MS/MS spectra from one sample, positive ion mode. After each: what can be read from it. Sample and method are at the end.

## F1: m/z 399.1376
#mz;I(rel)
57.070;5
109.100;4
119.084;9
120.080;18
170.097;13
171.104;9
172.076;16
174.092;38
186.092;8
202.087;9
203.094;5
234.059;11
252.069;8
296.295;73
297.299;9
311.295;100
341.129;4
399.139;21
By mass alone: 57.070 C4H9+. Retention 29.0 min.

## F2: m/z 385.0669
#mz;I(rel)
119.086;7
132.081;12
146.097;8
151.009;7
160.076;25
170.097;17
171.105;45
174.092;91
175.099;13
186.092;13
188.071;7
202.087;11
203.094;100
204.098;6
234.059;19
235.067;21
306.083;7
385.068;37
By mass alone: 146.097 C10H12N+, 132.081 C9H10N+, 119.086 C9H11+. Retention 29.0 min.

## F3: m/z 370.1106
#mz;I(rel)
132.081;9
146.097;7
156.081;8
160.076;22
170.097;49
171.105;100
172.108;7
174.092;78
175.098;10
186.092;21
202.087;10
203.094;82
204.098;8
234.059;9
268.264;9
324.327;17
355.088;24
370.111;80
[M+H]+ of C20H19NO4S; a weak lead is (4-acetylphenyl) 5-(dimethylamino)naphthalene-1-sulfonate, CC(=O)c1ccc(OS(=O)(=O)c2cccc3c(N(C)C)cccc23)cc1 or something close to it. Class: Naphthalenes. Retention 29.0 min.
Annotated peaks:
132.081: C9H10N+
146.097: C10H12N+
156.081: C11H10N+
160.076: C10H10NO+
186.092: C12H12NO+ loss of C8H8O3S
202.087: C12H12NO2+ loss of C8H8O2S
203.094: C12H13NO2+•
234.059: C12H12NO2S+ loss of C8H8O2
355.088: C19H17NO4S+•
370.111: C20H20NO4S+ (precursor)
Structure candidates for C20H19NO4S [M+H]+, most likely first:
0.39 (4-acetylphenyl) 5-(dimethylamino)naphthalene-1-sulfonate, CC(=O)c1ccc(OS(=O)(=O)c2cccc3c(N(C)C)cccc23)cc1
0.03 CC(=O)c1cccc(OS(=O)(=O)c2cccc3c(N(C)C)cccc23)c1 (in silico)
0.58 something else

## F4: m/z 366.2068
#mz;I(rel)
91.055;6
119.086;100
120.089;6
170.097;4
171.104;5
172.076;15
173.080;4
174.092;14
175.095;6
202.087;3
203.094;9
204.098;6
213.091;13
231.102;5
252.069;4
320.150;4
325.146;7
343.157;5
Ion formula probably C23H28NO3+. Retention 29.0 min.
Annotated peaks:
91.055: C7H7+
119.086: C9H11+
172.076: C11H10NO+ loss of C12H18O2
213.091: C14H13O2+ loss of C9H15NO
231.102: C14H15O3+ loss of C9H13N

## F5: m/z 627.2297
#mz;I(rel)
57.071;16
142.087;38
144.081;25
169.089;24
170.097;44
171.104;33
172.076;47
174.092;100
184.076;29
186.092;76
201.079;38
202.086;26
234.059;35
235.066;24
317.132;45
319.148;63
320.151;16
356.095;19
By mass alone: 144.081 C10H10N+, 57.071 C4H9+. Retention 29.0 min.

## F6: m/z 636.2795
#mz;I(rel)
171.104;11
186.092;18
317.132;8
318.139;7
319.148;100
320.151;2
Tentative formulas, best first: C33H43NNaO10+ 0.45. Retention 29.0 min.

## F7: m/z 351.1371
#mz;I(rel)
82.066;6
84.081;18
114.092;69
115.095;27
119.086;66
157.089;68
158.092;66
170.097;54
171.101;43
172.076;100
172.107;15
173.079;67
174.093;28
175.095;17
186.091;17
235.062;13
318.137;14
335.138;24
Ion formula probably C17H23N2O4S+. This ion alone may not settle the call. Retention 29.0 min.
Annotated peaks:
82.066: C5H8N+
84.081: C5H10N+
114.092: C6H12NO+
119.086: C9H11+
157.089: C11H11N+•
172.076: C11H10NO+ loss of C6H13NO3S
186.091: C12H12NO+ loss of C5H11NO3S

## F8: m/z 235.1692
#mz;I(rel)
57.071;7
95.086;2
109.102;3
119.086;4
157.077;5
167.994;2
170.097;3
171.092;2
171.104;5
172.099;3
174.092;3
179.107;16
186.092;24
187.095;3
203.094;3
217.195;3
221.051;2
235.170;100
Ion formula probably C15H23O2+. Retention 29.0 min.

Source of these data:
Source given for the study: environmental samples
Sample: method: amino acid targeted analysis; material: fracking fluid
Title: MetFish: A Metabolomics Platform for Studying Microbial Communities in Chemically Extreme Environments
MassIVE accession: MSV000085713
